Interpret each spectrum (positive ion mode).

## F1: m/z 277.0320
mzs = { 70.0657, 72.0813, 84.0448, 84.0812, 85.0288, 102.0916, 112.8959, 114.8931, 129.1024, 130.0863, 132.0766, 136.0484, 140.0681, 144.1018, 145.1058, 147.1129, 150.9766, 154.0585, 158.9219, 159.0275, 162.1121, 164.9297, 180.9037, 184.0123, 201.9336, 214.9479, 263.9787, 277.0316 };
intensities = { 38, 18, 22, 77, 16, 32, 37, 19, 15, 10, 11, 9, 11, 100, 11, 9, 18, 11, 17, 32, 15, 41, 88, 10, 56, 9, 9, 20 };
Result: Fragments with one fitting formula: 85.0288 C4H5O2+, 84.0448 C4H6NO+, 72.0813 C4H10N+, 70.0657 C4H8N+. Often a marker: 84.0448 (glutamate or glutamine fragment), 70.0657 (proline immonium); isomers are possible. Retention 0.3 min.

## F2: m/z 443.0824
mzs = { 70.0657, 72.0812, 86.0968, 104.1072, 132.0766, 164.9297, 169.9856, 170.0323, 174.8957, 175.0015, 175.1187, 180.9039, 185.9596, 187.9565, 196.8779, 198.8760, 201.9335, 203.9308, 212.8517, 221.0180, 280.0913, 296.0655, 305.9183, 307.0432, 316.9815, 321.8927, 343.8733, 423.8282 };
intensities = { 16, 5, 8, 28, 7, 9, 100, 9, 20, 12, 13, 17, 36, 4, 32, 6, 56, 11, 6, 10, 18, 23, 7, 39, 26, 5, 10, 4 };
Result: Likely inorganic or metal-containing ion. Retention 0.3 min.

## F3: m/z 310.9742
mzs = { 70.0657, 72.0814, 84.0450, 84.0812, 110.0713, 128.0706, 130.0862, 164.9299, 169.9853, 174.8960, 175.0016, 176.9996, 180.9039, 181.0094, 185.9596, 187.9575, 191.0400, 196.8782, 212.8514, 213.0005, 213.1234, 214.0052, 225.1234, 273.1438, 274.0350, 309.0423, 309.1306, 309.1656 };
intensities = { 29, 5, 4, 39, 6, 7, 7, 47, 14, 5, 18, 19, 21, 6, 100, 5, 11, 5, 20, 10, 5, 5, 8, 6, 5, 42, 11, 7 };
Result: Fragments with one fitting formula: 110.0713 C5H8N3+, 84.0812 C5H10N+, 70.0657 C4H8N+. Often a marker: 84.0812 (lysine or pipecolate immonium), 70.0657 (proline immonium); isomers are possible. Retention 0.3 min.

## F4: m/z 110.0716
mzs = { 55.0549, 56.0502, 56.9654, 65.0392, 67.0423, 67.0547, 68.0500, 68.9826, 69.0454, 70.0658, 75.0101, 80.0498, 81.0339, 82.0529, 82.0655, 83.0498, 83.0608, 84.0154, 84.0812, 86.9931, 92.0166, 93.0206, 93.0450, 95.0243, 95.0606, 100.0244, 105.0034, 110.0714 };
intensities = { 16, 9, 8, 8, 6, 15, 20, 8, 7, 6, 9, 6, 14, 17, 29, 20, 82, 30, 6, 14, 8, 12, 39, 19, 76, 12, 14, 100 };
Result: Likely formula C5H7N3 ([M+H]+, ion C5H8N3+). Retention 0.3 min.

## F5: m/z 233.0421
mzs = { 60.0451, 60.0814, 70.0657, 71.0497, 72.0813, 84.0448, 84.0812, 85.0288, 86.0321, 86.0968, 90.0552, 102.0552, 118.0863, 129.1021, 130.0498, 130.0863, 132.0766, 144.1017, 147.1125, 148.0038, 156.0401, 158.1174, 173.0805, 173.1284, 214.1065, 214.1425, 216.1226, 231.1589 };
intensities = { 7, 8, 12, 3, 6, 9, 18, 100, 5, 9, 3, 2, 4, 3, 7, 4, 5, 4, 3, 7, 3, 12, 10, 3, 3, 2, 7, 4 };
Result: Fragments with one fitting formula: 130.0498 C5H8NO3+, 85.0288 C4H5O2+, 84.0812 C5H10N+, 84.0448 C4H6NO+, 72.0813 C4H10N+, 70.0657 C4H8N+, 60.0451 C2H6NO+. Often a marker: 85.0288 (the acylcarnitine marker), 84.0812 (lysine or pipecolate immonium); isomers are possible. Retention 0.3 min.

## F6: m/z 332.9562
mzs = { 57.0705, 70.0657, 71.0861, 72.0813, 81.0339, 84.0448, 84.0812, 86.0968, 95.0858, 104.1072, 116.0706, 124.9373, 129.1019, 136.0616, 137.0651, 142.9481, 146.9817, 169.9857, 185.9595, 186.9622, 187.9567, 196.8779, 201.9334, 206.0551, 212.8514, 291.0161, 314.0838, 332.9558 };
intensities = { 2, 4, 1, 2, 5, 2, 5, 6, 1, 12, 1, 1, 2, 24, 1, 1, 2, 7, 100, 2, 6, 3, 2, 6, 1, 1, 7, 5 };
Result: Fragments with one fitting formula: 104.1072 C5H14NO+, 86.0968 C5H12N+. Retention 0.3 min.

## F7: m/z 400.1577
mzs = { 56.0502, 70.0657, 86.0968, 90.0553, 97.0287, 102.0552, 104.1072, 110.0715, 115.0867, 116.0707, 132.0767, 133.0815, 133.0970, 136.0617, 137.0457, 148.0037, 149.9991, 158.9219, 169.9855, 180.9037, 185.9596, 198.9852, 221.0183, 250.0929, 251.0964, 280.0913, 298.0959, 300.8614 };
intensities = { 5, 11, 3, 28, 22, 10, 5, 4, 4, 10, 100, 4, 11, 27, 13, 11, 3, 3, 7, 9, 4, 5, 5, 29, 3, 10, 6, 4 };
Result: Fragments with one fitting formula: 133.0970 C5H13N2O2+, 116.0707 C5H10NO2+, 102.0552 C4H8NO2+, 97.0287 C5H5O2+, 90.0553 C3H8NO2+, 70.0657 C4H8N+, 56.0502 C3H6N+. Retention 0.3 min.

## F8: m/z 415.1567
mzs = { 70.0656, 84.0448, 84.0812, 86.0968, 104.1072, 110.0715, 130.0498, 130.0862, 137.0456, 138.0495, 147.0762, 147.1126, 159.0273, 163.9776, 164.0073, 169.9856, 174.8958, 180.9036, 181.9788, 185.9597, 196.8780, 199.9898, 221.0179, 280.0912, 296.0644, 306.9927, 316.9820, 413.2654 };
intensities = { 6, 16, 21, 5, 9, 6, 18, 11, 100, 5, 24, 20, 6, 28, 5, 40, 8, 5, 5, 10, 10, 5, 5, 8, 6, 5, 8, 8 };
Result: Fragments with one fitting formula: 147.1126 C6H15N2O2+, 147.0762 C5H11N2O3+, 130.0498 C5H8NO3+, 110.0715 C5H8N3+, 104.1072 C5H14NO+, 84.0812 C5H10N+, 84.0448 C4H6NO+, 70.0656 C4H8N+. Often a marker: 84.0812 (lysine or pipecolate immonium), 84.0448 (glutamate or glutamine fragment); isomers are possible. Retention 0.3 min.

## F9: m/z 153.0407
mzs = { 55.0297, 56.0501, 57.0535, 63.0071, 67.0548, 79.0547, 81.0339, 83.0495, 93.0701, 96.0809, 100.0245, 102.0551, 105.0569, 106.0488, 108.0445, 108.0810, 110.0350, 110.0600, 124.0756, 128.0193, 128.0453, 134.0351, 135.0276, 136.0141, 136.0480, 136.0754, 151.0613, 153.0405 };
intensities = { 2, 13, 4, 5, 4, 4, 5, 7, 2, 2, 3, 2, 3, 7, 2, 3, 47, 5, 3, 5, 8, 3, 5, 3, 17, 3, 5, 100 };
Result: Likely formula C5H4N4O2 ([M+H]+, ion C5H5N4O2+). Retention 0.3 min.

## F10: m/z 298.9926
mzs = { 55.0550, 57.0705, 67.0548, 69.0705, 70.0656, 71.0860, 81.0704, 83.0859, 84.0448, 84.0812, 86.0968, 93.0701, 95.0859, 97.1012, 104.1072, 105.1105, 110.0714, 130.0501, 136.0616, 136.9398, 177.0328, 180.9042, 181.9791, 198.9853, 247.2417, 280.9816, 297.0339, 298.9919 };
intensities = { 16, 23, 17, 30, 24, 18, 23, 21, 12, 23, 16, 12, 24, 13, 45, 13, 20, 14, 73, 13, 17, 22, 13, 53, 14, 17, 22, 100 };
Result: Mass differences fit C6H10O5 to 136.9398. Fragments with one fitting formula: 97.1012 C7H13+, 95.0859 C7H11+, 93.0701 C7H9+, 86.0968 C5H12N+, 84.0812 C5H10N+, 84.0448 C4H6NO+, 83.0859 C6H11+, 81.0704 C6H9+, 71.0860 C5H11+, 70.0656 C4H8N+, 69.0705 C5H9+, 67.0548 C5H7+, 57.0705 C4H9+, 55.0550 C4H7+. Often a marker: 84.0812 (lysine or pipecolate immonium), 84.0448 (glutamate or glutamine fragment), 70.0656 (proline immonium); isomers are possible. Retention 0.4 min.

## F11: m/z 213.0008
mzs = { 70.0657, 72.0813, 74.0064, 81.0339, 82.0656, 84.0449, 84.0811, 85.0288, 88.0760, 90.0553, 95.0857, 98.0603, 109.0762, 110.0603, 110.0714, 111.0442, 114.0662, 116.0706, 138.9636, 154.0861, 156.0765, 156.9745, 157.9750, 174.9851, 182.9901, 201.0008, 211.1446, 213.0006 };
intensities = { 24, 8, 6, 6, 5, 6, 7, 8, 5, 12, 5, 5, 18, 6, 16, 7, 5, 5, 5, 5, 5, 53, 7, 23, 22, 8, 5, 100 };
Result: Mass differences fit CH2O to 182.9901. Fragments with one fitting formula: 85.0288 C4H5O2+. Retention 0.4 min.

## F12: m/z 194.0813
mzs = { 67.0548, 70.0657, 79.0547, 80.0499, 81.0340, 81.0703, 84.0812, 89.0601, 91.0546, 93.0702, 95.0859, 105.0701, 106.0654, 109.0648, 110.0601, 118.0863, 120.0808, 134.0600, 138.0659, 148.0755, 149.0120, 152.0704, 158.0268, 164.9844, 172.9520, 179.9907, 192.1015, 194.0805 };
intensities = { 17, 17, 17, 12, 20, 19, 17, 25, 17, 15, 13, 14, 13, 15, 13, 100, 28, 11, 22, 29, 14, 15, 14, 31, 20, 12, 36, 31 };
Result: Likely formula C10H11NO3 ([M+H]+, ion C10H12NO3+). Retention 0.4 min.
Fragment ions: 194.0805: precursor; 152.0704: C8H10NO2+ (C2H2O lost); 148.0755: C9H10NO+ (CH2O2 lost); 134.0600: C8H8NO+ (C2H4O2 lost); 120.0808: C8H10N+ (C2H2O3 lost); 110.0601: C6H8NO+ (C4H4O2 lost); 109.0648: C7H9O+ (C3H3NO2 lost); 106.0654: C7H8N+ (C3H4O3 lost); 105.0701: C8H9+ (C2H3NO3 lost); 95.0859: C7H11+ (C3HNO3 lost); 93.0702: C7H9+ (C3H3NO3 lost); 91.0546: C7H7+ (C3H5NO3 lost); 89.0601: C4H9O2+ (C6H3NO lost); 81.0703: C6H9+ (C4H3NO3 lost); 81.0340: C5H5O+ (C5H7NO2 lost); 80.0499: C5H6N+ (C5H6O3 lost); 79.0547: C6H7+ (C4H5NO3 lost); 70.0657: C4H8N+ (C6H4O3 lost); 67.0548: C5H7+ (C5H5NO3 lost)

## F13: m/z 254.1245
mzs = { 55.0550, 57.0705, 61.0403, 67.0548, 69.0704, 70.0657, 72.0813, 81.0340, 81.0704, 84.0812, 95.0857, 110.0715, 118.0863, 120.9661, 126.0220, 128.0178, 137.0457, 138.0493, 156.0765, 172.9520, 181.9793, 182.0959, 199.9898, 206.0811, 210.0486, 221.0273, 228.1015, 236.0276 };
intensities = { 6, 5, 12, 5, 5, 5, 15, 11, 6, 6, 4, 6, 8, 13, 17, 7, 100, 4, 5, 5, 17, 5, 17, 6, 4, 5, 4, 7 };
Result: Ion formula probably C10H16N5O3+. This scan alone may not settle the call. Retention 0.4 min.
Ranked candidates for C10H12N4O3 [M+NH4]+: 0.24 Didanosine, O=c1nc[nH]c2c1ncn2C1CCC(CO)O1; 0.76 something else
Fragment ions: 156.0765: C6H10N3O2+ (C4H6N2O lost); 137.0457: C5H5N4O+ (C5H11NO2 lost); 118.0863: C5H12NO2+ (C5H4N4O lost); 110.0715: C5H8N3+ (C5H8N2O3 lost); 95.0857: C7H11+ (C3H5N5O3 lost); 84.0812: C5H10N+ (C5H6N4O3 lost); 81.0704: C6H9+ (C4H7N5O3 lost); 81.0340: C5H5O+ (C5H11N5O2 lost); 72.0813: C4H10N+ (C6H6N4O3 lost); 70.0657: C4H8N+ (C6H8N4O3 lost); 69.0704: C5H9+ (C5H7N5O3 lost); 67.0548: C5H7+ (C5H9N5O3 lost); 57.0705: C4H9+ (C6H7N5O3 lost); 55.0550: C4H7+ (C6H9N5O3 lost)

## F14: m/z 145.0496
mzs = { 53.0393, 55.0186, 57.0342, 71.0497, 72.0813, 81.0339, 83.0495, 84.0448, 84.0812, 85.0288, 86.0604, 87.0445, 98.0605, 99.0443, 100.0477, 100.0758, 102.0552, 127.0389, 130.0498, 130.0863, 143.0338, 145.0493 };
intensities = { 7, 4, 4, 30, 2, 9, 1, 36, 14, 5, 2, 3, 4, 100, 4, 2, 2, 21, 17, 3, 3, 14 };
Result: Mass differences fit H2O to 127.0389, CH2O2 to 99.0443, C2H2O3 to 71.0497. Fragments with one fitting formula: 99.0443 C5H7O2+, 85.0288 C4H5O2+, 84.0448 C4H6NO+, 81.0339 C5H5O+, 71.0497 C4H7O+, 53.0393 C4H5+. Often a marker: 84.0448 (glutamate or glutamine fragment); isomers are possible. Retention 0.4 min.

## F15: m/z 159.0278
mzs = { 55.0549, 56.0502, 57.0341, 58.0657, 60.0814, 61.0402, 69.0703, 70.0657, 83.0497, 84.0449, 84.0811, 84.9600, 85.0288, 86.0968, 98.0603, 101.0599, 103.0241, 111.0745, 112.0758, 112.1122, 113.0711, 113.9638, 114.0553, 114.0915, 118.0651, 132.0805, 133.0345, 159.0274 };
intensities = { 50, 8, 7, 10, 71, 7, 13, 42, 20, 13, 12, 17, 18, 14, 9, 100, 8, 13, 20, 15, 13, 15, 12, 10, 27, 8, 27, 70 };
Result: Mass differences fit C2H2O3 to 85.0288. Fragments with one fitting formula: 85.0288 C4H5O2+, 83.0497 C5H7O+, 57.0341 C3H5O+, 55.0549 C4H7+. Often a marker: 85.0288 (the acylcarnitine marker); isomers are possible. Retention 0.4 min.

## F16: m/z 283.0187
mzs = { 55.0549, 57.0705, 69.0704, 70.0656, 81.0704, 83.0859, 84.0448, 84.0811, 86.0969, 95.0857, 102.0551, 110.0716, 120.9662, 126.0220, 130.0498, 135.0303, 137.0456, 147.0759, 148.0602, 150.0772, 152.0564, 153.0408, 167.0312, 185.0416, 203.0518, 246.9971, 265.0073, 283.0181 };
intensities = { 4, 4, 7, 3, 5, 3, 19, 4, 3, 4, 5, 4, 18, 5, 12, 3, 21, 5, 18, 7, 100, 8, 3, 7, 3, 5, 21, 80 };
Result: Likely formula C6H13O9P ([M+Na]+, ion C6H13NaO9P+). Some main peaks are unassigned, so the spectrum may be mixed. Retention 0.4 min.

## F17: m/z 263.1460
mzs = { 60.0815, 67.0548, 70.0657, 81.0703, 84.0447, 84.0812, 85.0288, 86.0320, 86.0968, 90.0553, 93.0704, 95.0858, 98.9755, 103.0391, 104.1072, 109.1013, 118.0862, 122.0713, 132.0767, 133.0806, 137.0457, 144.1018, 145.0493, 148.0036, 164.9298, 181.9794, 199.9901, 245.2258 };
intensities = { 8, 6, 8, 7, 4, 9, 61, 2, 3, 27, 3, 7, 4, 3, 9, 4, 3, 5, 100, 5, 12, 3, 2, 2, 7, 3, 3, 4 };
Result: Ion formula probably C8H19N6O4+. This scan alone may not settle the call. Retention 0.4 min.
Fragment ions: 137.0457: C5H5N4O+ (C3H14N2O3 lost); 132.0767: C4H10N3O2+ (C4H9N3O2 lost); 122.0713: C6H8N3+ (C2H11N3O4 lost); 104.1072: C5H14NO+ (C3H5N5O3 lost); 90.0553: C3H8NO2+ (C5H11N5O2 lost); 85.0288: C4H5O2+ (C4H14N6O2 lost); 84.0812: C5H10N+ (C3H9N5O4 lost); 84.0447: C4H6NO+ (C4H13N5O3 lost); 70.0657: C4H8N+ (C4H11N5O4 lost); 60.0815: C3H10N+

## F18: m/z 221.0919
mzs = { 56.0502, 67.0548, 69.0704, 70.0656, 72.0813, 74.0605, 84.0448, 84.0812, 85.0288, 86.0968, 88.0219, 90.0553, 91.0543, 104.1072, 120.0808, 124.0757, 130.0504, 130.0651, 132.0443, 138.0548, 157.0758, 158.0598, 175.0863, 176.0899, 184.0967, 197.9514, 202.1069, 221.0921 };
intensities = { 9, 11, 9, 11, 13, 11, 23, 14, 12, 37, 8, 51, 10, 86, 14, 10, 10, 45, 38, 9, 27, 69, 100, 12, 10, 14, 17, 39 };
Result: Likely formula C11H12N2O3 ([M+H]+, ion C11H13N2O3+). This scan alone may not settle the call. Retention 0.4 min.
Ranked candidates for C11H12N2O3 [M+H]+: 0.41 Oxindolylalanine, NC(CC1C(=O)Nc2ccccc21)C(=O)O; 0.05 O=C(O)C1CC2c3ccccc3NOC2N1; 0.54 something else
Fragment ions: 221.0921: precursor; 175.0863: C10H11N2O+ (CH2O2 lost); 158.0598: C10H8NO+ (CH5NO2 lost); 157.0758: C10H9N2+ (CH2O2 + H2O lost); 138.0548: C7H8NO2+ (C4H5NO lost); 132.0443: C8H6NO+ (C3H7NO2 lost); 130.0651: C9H8N+ (C2H5NO3 lost); 130.0504: C5H8NO3+ (C6H5N lost); 124.0757: C7H10NO+ (C4H3NO2 lost); 120.0808: C8H10N+ (C3H3NO3 lost); 91.0543: C7H7+ (C4H6N2O3 lost); 90.0553: C3H8NO2+ (C8H5NO lost); 85.0288: C4H5O2+ (C7H8N2O lost); 84.0812: C5H10N+ (C6H3NO3 lost); 84.0448: C4H6NO+ (C7H7NO2 lost); 74.0605: C3H8NO+ (C8H5NO2 lost); 70.0656: C4H8N+ (C7H5NO3 lost); 69.0704: C5H9+ (C6H4N2O3 lost); 67.0548: C5H7+ (C6H6N2O3 lost); 56.0502: C3H6N+ (C8H7NO3 lost)

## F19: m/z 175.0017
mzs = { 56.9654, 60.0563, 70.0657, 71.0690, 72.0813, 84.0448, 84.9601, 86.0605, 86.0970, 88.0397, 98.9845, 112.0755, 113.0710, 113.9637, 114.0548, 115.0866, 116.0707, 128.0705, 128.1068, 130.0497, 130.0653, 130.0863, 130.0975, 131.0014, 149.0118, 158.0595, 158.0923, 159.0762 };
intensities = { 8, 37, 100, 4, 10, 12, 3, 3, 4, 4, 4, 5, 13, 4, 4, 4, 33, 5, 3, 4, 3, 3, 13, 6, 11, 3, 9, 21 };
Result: Not annotated. Retention 0.4 min.

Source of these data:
Species: Mus musculus
Mass spectrometer: Q Exactive Plus
Study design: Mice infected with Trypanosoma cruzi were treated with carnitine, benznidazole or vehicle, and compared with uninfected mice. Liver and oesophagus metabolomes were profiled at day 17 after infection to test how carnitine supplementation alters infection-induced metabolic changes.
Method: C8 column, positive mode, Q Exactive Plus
Strain: C3H/HeJ
Treatment: infected, benznidazole
Material: oesophagus
Time: 17 days after infection
Health: acute Chagas disease
Data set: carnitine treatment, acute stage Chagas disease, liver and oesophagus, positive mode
